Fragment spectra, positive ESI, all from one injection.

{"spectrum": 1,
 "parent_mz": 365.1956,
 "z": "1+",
 "peakList": [[145.1011, 31, "C11H13+"], [157.1013, 33, "C12H13+"], [171.1166, 36, "C13H15+"], [197.0123, 72], [198.0153, 45, "C8H6O6+•"], [283.1695, 31, "C19H23O2+ (CH6O4 lost)"], [296.0887, 49], [301.1798, 54, "C19H25O3+ (CH2O2 + H2O lost)"], [319.1908, 32, "C19H27O4+ (CH2O2 lost)"], [324.0844, 89], [329.1754, 40, "C20H25O4+ (2 H2O lost)"], [347.1486, 27], [347.1860, 60, "C20H27O5+ (H2O lost)"], [365.1951, 100, "precursor"]]}
Interpretation: Likely formula C20H28O6 ([M+H]+, ion C20H29O6+). Retention time: 7.6 min.

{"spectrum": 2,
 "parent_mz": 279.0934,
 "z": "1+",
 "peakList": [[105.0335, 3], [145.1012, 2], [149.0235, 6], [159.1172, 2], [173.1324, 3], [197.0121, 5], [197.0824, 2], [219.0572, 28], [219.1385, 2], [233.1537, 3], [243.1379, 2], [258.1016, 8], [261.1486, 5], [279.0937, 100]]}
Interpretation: Best ion formula, uncertain: C18H16OP+. A better scan would help confirm this. Retention time: 7.6 min.

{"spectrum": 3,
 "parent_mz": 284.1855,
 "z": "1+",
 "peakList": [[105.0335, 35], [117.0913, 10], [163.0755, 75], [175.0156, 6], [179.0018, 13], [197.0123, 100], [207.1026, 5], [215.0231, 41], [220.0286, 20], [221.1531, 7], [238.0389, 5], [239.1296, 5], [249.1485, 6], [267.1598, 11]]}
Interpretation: Likely formula C15H22O4 ([M+NH4]+, ion C15H26NO4+). Much of the strong signal is not assigned to this ion. Retention time: 7.5 min.

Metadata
Source given for the study: environmental samples
Acquired on: Q Exactive
This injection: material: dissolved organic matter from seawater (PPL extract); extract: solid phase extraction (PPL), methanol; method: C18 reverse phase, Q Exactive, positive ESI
Project: Lab ETNP 2017 and 2018
